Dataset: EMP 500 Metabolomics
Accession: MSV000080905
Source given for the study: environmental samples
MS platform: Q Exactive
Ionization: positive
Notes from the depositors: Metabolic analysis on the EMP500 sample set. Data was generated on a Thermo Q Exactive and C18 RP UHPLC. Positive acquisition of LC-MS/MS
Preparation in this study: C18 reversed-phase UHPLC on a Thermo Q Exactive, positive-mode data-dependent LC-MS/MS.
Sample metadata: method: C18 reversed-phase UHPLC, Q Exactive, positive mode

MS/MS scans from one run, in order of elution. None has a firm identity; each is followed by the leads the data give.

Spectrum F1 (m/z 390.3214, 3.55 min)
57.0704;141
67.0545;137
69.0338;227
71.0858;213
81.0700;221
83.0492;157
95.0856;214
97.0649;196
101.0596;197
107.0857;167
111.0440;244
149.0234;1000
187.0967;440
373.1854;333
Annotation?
Likely formula C21H40O5 ([M+NH4]+, ion C21H44NO5+). This scan alone may not settle the call.
Annotated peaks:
187.0967 C9H15O4+
111.0440 C6H7O2+
107.0857 C8H11+
101.0596 C5H9O2+
97.0649 C6H9O+
95.0856 C7H11+
83.0492 C5H7O+
81.0700 C6H9+
71.0858 C5H11+
69.0338 C4H5O+
67.0545 C5H7+
57.0704 C4H9+

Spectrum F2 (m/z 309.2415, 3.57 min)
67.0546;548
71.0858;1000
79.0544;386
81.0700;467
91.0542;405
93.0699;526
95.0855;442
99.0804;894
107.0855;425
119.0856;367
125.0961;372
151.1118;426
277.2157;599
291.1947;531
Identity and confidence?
A weak lead: FA 18:3;O methyl ester, C19H32O3, [M+H]+.
Annotated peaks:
277.2157 C18H29O2+ loss of CH4O
151.1118 C10H15O+
125.0961 C8H13O+
119.0856 C9H11+
107.0855 C8H11+
99.0804 C6H11O+
95.0855 C7H11+
93.0699 C7H9+
91.0542 C7H7+
81.0700 C6H9+
79.0544 C6H7+
71.0858 C5H11+
67.0546 C5H7+

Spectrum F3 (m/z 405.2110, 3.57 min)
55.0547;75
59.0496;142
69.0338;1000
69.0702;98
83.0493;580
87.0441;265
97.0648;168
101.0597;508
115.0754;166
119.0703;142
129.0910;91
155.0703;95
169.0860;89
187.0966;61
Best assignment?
Ion formula probably C19H33O9+.
Annotated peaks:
187.0966 C9H15O4+
169.0860 C9H13O3+
155.0703 C8H11O3+
129.0910 C7H13O2+
119.0703 C5H11O3+
115.0754 C6H11O2+
101.0597 C5H9O2+
97.0648 C6H9O+
87.0441 C4H7O2+
83.0493 C5H7O+
69.0702 C5H9+
69.0338 C4H5O+
59.0496 C3H7O+
55.0547 C4H7+

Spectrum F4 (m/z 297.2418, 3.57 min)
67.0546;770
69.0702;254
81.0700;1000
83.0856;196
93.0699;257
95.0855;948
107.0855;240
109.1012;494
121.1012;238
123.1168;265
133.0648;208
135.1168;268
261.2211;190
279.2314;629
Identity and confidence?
A weak lead: FA 18:1;O2, C18H34O4, [M+H-H2O]+.
Annotated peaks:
279.2314 C18H31O2+ loss of H2O
261.2211 C18H29O+ loss of 2 H2O
135.1168 C10H15+
133.0648 C9H9O+
123.1168 C9H15+
121.1012 C9H13+
109.1012 C8H13+
107.0855 C8H11+
95.0855 C7H11+
93.0699 C7H9+
83.0856 C6H11+
81.0700 C6H9+
69.0702 C5H9+
67.0546 C5H7+

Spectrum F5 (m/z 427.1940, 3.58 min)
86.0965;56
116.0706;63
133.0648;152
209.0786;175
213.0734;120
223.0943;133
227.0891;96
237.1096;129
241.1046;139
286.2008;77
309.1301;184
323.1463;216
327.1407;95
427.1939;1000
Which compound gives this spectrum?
Low-mass fragments fit 116.0706 C5H10NO2+, 86.0965 C5H12N+. Formula: undetermined. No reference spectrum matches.

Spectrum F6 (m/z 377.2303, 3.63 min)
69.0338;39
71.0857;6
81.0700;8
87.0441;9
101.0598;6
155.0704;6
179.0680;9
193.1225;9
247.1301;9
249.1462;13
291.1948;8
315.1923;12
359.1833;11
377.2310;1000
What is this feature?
Ion formula probably C22H33O5+. This scan alone may not settle the call.
Annotated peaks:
377.2310 C22H33O5+ (precursor)
291.1948 C18H27O3+ loss of C4H6O2
193.1225 C12H17O2+
155.0704 C8H11O3+
101.0598 C5H9O2+
87.0441 C4H7O2+
81.0700 C6H9+
71.0857 C5H11+
69.0338 C4H5O+

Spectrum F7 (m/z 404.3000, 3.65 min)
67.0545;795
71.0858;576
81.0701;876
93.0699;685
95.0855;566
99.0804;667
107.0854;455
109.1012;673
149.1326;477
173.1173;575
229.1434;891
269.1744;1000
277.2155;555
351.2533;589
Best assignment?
Likely formula C21H38O6 ([M+NH4]+, ion C21H42NO6+).
Annotated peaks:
351.2533 C21H35O4+ loss of 2 H2O + NH3
277.2155 C18H29O2+
229.1434 C12H21O4+
173.1173 C9H17O3+
149.1326 C11H17+
109.1012 C8H13+
107.0854 C8H11+
99.0804 C6H11O+
95.0855 C7H11+
93.0699 C7H9+
81.0701 C6H9+
71.0858 C5H11+
67.0545 C5H7+

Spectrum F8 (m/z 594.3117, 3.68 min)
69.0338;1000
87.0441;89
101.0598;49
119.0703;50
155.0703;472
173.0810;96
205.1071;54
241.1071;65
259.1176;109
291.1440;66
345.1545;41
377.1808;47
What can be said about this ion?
Likely formula C27H44O13 ([M+NH4]+, ion C27H48NO13+).
Ranked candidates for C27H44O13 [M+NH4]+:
CC(O)CC(=O)OC(C)CC(=O)OC(C)CC(=O)OC(C)CC(=O)OC(C)CC(=O)OC(C)CC(=O)OC(C)C (in silico), p=12%
CCOC(=O)CC(C)OC(=O)CC(C)OC(=O)CC(C)OC(=O)CC(C)OC(=O)CC(C)OC(=O)CC(C)OC (in silico), p=7%
not listed, p=81%
Annotated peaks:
377.1808 C17H29O9+
345.1545 C16H25O8+
291.1440 C13H23O7+
259.1176 C12H19O6+
241.1071 C12H17O5+
205.1071 C9H17O5+
173.0810 C8H13O4+
155.0703 C8H11O3+
119.0703 C5H11O3+
101.0598 C5H9O2+
87.0441 C4H7O2+
69.0338 C4H5O+

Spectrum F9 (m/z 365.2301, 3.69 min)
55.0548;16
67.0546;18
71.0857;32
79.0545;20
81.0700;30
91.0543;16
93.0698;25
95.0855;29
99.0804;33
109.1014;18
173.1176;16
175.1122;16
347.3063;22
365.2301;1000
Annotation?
Low-mass fragments fit 173.1176 C9H17O3+, 109.1014 C8H13+, 95.0855 C7H11+, 93.0698 C7H9+, 91.0543 C7H7+, 81.0700 C6H9+, 79.0545 C6H7+, 71.0857 C5H11+, 67.0546 C5H7+, 55.0548 C4H7+. Formula: undetermined. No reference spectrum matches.

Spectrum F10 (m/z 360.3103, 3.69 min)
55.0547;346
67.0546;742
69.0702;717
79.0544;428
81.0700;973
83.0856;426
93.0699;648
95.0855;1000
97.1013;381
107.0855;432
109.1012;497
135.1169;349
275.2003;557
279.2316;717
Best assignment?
Likely formula C20H38O4 ([M+NH4]+, ion C20H42NO4+).
Annotated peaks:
279.2316 C18H31O2+ loss of C2H11NO2
135.1169 C10H15+
109.1012 C8H13+
107.0855 C8H11+
97.1013 C7H13+
95.0855 C7H11+
93.0699 C7H9+
83.0856 C6H11+
81.0700 C6H9+
79.0544 C6H7+
69.0702 C5H9+
67.0546 C5H7+
55.0547 C4H7+

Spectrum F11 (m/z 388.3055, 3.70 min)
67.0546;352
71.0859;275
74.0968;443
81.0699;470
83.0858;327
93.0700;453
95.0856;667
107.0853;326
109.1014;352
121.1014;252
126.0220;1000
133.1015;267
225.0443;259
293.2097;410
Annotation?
Ion formula probably C21H42NO5+.
Annotated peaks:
293.2097 C18H29O3+ loss of C3H13NO2
133.1015 C10H13+
121.1014 C9H13+
109.1014 C8H13+
107.0853 C8H11+
95.0856 C7H11+
93.0700 C7H9+
83.0858 C6H11+
81.0699 C6H9+
71.0859 C5H11+
67.0546 C5H7+

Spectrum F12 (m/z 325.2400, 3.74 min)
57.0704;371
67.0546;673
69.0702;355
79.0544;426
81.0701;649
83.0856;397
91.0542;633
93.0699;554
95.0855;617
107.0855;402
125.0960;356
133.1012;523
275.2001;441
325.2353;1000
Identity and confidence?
Low-mass fragments fit 133.1012 C10H13+, 107.0855 C8H11+, 95.0855 C7H11+, 93.0699 C7H9+, 91.0542 C7H7+, 83.0856 C6H11+, 81.0701 C6H9+, 79.0544 C6H7+, 69.0702 C5H9+, 67.0546 C5H7+, 57.0704 C4H9+. Formula: undetermined. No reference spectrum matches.

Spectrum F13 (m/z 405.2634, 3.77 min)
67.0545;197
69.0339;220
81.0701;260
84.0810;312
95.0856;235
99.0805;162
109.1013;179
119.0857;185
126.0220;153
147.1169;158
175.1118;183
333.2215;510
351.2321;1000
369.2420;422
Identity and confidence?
Losses from the precursor: 2 H2O to 369.2420, 3 H2O to 351.2321. Low-mass fragments fit 147.1169 C11H15+, 119.0857 C9H11+, 109.1013 C8H13+, 99.0805 C6H11O+, 95.0856 C7H11+, 84.0810 C5H10N+, 81.0701 C6H9+, 69.0339 C4H5O+, 67.0545 C5H7+. Formula: undetermined. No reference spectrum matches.

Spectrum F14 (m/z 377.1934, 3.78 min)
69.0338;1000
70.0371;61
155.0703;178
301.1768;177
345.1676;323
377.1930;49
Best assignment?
Ion formula probably C19H30NaO6+.
Annotated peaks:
377.1930 C19H30NaO6+ (precursor)
345.1676 C18H26NaO5+ loss of CH4O
301.1768 C17H26NaO3+ loss of C2H4O3
155.0703 C8H11O3+
69.0338 C4H5O+

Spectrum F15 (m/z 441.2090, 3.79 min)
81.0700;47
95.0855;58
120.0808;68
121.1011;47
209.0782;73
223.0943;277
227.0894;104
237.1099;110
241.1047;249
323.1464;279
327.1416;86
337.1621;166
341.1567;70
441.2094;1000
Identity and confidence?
Low-mass fragments fit 121.1011 C9H13+, 120.0808 C8H10N+, 95.0855 C7H11+, 81.0700 C6H9+. Ranked ion formulas (unconfirmed): C20H34NaO9+, score 0.16. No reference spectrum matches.

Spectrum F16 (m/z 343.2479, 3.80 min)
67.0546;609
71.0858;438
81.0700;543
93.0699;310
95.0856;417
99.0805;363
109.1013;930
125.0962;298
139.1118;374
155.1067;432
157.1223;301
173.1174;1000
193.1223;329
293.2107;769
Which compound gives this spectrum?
A weak lead: FA 18:2;O3 methyl ester, C19H34O5, [M+H]+.
Annotated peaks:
293.2107 C18H29O3+ loss of CH6O2
173.1174 C9H17O3+
157.1223 C9H17O2+
155.1067 C9H15O2+
139.1118 C9H15O+
125.0962 C8H13O+
109.1013 C8H13+
99.0805 C6H11O+
95.0856 C7H11+
93.0699 C7H9+
81.0700 C6H9+
71.0858 C5H11+
67.0546 C5H7+

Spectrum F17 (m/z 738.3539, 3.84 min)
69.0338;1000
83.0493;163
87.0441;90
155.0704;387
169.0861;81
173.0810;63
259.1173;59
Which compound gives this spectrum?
Likely formula C33H52O17 ([M+NH4]+, ion C33H56NO17+).
Ranked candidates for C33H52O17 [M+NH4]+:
COC(=O)CC(C)OC(=O)CC(C)OC(=O)CC(C)OC(=O)CC(C)OC(=O)CC(C)OC(=O)CC(C)OC(=O)CC(C)OC(=O)CC(C)O (in silico), p=20%
not listed, p=80%
Annotated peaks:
259.1173 C12H19O6+
173.0810 C8H13O4+
169.0861 C9H13O3+
155.0704 C8H11O3+
87.0441 C4H7O2+
83.0493 C5H7O+
69.0338 C4H5O+

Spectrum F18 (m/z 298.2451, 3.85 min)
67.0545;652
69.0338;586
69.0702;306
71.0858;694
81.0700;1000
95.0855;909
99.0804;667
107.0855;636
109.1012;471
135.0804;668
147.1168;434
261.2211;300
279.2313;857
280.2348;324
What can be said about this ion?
Ion formula probably C18H33O3+. The selected precursor is its M+1 isotope peak.

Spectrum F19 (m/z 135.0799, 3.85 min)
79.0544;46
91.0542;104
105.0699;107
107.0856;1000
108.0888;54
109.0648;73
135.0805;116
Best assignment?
Likely formula C9H10O ([M+H]+, ion C9H11O+).
Ranked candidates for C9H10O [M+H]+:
3,4-Dimethylbenzaldehyde, Cc1ccc(C=O)cc1C, p=15%
2,4-Dimethylbenzaldehyde, Cc1ccc(C=O)c(C)c1, p=7%
3,5-Dimethylbenzaldehyde, Cc1cc(C)cc(C=O)c1, p=4%
not listed, p=74%
Annotated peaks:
135.0805 C9H11O+ (precursor)
109.0648 C7H9O+ loss of C2H2
107.0856 C8H11+ loss of CO
105.0699 C8H9+ loss of CH2O
91.0542 C7H7+ loss of C2H4O
79.0544 C6H7+ loss of C3H4O

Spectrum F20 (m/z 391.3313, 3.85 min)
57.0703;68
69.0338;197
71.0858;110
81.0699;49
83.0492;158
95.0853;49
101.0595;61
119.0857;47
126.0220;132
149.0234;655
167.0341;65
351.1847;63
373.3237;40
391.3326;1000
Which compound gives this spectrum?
Low-mass fragments fit 119.0857 C9H11+, 95.0853 C7H11+, 83.0492 C5H7O+, 81.0699 C6H9+, 71.0858 C5H11+, 69.0338 C4H5O+, 57.0703 C4H9+. Formula: undetermined. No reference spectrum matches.

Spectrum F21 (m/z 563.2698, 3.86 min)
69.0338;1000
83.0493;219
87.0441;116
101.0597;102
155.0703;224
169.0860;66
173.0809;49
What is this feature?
Ion formula probably C26H43O13+.
Annotated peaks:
173.0809 C8H13O4+
169.0860 C9H13O3+
155.0703 C8H11O3+
101.0597 C5H9O2+
87.0441 C4H7O2+
83.0493 C5H7O+
69.0338 C4H5O+

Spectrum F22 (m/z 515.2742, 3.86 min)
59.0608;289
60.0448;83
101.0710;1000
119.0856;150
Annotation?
Low-mass fragments fit 119.0856 C9H11+, 101.0710 C4H9N2O+, 60.0448 C2H6NO+, 59.0608 C2H7N2+. Ranked ion formulas (unconfirmed): C28H39N2O7+, score 0.48. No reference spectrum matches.

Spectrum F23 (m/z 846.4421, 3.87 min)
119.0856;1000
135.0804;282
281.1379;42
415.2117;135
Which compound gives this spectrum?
Ion formula probably C48H64NO12+. Another ion of the same compound would help confirm this.
Annotated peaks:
415.2117 C24H31O6+
281.1379 C15H21O5+
135.0804 C9H11O+
119.0856 C9H11+

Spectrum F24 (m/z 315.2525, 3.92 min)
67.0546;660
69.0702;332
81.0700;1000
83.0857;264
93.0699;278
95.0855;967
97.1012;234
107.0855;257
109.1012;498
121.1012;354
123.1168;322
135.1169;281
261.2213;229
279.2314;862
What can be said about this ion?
A weak lead: FA 18:1;O2, C18H34O4, [M+H]+.
Annotated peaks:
279.2314 C18H31O2+ loss of 2 H2O
261.2213 C18H29O+ loss of 3 H2O
135.1169 C10H15+
123.1168 C9H15+
121.1012 C9H13+
109.1012 C8H13+
107.0855 C8H11+
97.1012 C7H13+
95.0855 C7H11+
93.0699 C7H9+
83.0857 C6H11+
81.0700 C6H9+
69.0702 C5H9+
67.0546 C5H7+

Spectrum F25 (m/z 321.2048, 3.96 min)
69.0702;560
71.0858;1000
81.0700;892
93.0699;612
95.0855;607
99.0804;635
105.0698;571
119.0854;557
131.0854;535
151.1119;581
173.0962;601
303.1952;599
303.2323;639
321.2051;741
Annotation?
The ion is C19H29O4+. This scan alone may not settle the call.
Annotated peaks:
321.2051 C19H29O4+ (precursor)
303.1952 C19H27O3+ loss of H2O
173.0962 C12H13O+
151.1119 C10H15O+
131.0854 C10H11+
119.0854 C9H11+
105.0698 C8H9+
99.0804 C6H11O+
95.0855 C7H11+
93.0699 C7H9+
81.0700 C6H9+
71.0858 C5H11+
69.0702 C5H9+

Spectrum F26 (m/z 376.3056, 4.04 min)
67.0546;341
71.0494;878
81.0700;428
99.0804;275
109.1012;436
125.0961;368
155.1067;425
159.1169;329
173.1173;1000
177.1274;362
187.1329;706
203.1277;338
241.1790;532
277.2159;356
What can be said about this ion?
Likely formula C20H38O5 ([M+NH4]+, ion C20H42NO5+). Class: Fatty Acyls.
Annotated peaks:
277.2159 C18H29O2+ loss of C2H13NO3
203.1277 C10H19O4+
187.1329 C10H19O3+
177.1274 C12H17O+
173.1173 C9H17O3+
159.1169 C12H15+
155.1067 C9H15O2+
125.0961 C8H13O+
109.1012 C8H13+
99.0804 C6H11O+
81.0700 C6H9+
71.0494 C4H7O+
67.0546 C5H7+

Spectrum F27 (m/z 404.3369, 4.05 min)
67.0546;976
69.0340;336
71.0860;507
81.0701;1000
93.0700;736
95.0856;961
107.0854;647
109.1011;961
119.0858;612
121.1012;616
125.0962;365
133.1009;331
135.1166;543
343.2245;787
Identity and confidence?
Likely formula C22H42O5 ([M+NH4]+, ion C22H46NO5+).
Annotated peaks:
135.1166 C10H15+
133.1009 C10H13+
125.0962 C8H13O+
121.1012 C9H13+
119.0858 C9H11+
109.1011 C8H13+
107.0854 C8H11+
95.0856 C7H11+
93.0700 C7H9+
81.0701 C6H9+
71.0860 C5H11+
69.0340 C4H5O+
67.0546 C5H7+

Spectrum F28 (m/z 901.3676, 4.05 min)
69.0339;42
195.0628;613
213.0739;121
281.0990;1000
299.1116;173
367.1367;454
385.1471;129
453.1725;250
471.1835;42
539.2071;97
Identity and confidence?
[M+Na]+ of C40H62O21, probably CC(O)CC(=O)OC(C)CC(=O)OC(C)CC(=O)OC(C)CC(=O)OC(C)CC(=O)OC(C)CC(=O)OC(C)CC(=O)OC(C)CC(=O)OC(C)CC(=O)OC(C)CC(=O)O. Class: Carboxylic acids and derivatives.
Ranked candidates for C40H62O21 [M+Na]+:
CC(O)CC(=O)OC(C)CC(=O)OC(C)CC(=O)OC(C)CC(=O)OC(C)CC(=O)OC(C)CC(=O)OC(C)CC(=O)OC(C)CC(=O)OC(C)CC(=O)OC(C)CC(=O)O, p=76%
not listed, p=24%
Annotated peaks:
471.1835 C20H32NaO11+
453.1725 C20H30NaO10+
385.1471 C16H26NaO9+
367.1367 C16H24NaO8+
281.0990 C12H18NaO6+
213.0739 C8H14NaO5+
195.0628 C8H12NaO4+
69.0339 C4H5O+

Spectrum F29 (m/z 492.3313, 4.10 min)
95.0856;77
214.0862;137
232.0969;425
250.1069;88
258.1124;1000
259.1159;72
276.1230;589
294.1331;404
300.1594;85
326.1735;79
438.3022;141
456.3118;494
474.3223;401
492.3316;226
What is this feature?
Tentatively Mortieridinone, CCC(C)CC(C)C=C(C)C1OC(c2c(O)c(C3(O)CCC(O)CC3O)cn(C)c2=O)CCC1C (C28H45NO6, [M+H]+). Class: Prenol lipids.
Ranked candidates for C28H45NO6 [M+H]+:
Mortieridinone, CCC(C)CC(C)C=C(C)C1OC(c2c(O)c(C3(O)CCC(O)CC3O)cn(C)c2=O)CCC1C, p=69%
not listed, p=31%
Annotated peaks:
492.3316 C28H46NO6+ (precursor)
474.3223 C28H44NO5+ loss of H2O
456.3118 C28H42NO4+ loss of 2 H2O
438.3022 C28H40NO3+ loss of 3 H2O
294.1331 C15H20NO5+
276.1230 C15H18NO4+
258.1124 C15H16NO3+
250.1069 C13H16NO4+
232.0969 C13H14NO3+
214.0862 C13H12NO2+
95.0856 C7H11+
